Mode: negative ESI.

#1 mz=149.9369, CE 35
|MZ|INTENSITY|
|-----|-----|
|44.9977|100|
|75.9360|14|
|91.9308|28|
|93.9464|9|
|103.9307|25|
Likely inorganic or metal-containing ion. Retention 614 s.

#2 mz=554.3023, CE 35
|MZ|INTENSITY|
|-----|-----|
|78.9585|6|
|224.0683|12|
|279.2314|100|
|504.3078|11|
Likely the lipid LPC 18:2 (C26H50NO7P, [M+Cl]-). Retention 616 s.
Fragment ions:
- 279.2314 = C18H31O2-

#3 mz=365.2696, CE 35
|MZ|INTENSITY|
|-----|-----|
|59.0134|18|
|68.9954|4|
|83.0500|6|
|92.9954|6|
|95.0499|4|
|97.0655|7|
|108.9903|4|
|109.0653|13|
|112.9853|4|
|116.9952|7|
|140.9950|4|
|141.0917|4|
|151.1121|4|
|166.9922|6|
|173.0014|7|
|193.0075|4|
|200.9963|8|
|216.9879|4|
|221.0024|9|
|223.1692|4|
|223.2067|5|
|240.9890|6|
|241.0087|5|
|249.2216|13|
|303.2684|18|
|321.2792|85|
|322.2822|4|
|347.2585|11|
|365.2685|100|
Ion C22H37O4-, likely [M-H]- of C22H38O4; structure open. Retention 621 s.

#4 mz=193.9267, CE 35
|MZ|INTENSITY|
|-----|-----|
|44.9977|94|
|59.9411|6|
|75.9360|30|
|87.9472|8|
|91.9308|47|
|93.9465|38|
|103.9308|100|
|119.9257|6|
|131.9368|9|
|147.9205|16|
Likely inorganic or metal-containing ion. Retention 626 s.

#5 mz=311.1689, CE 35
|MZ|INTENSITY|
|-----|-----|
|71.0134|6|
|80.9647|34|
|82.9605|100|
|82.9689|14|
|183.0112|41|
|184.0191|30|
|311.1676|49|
Ion C17H27O3S-, likely [M-H]- of C17H28O3S; structure open. Retention 628 s.

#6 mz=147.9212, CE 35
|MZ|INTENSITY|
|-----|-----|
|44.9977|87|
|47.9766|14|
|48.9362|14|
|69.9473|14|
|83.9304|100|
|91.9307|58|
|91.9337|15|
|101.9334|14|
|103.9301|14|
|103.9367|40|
Likely inorganic or metal-containing ion. Retention 628 s.

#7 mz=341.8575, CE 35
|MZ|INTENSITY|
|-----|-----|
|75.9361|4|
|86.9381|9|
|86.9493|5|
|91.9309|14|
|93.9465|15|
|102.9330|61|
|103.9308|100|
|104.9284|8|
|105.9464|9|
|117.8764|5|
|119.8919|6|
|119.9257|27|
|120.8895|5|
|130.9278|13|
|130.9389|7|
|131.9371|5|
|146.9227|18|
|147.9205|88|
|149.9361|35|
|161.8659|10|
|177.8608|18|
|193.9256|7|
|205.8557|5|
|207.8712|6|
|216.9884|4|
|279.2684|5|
Likely inorganic or metal-containing ion. Retention 632 s.

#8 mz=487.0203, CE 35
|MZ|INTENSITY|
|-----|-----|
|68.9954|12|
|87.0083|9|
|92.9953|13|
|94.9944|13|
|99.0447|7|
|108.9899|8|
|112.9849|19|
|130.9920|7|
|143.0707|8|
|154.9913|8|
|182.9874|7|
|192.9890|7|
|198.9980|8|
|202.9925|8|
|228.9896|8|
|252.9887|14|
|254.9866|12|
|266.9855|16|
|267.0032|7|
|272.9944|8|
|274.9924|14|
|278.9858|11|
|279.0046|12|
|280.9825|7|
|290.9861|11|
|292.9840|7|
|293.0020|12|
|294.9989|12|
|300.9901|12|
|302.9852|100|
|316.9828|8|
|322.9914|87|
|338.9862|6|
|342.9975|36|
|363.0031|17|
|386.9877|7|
Formula: undetermined. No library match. Retention 633 s.

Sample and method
Organism: Homo sapiens
Acquired on: Thermo Orbitrap Fusion Lumos Tribrid
Material: bone marrow serum
Method: reversed-phase negative
Clinical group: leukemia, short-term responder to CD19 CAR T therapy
Treatment: CD19 CAR T cell therapy
Time: day 28 after CAR T infusion
Run details: sample source: Bone marrow serum
Dataset: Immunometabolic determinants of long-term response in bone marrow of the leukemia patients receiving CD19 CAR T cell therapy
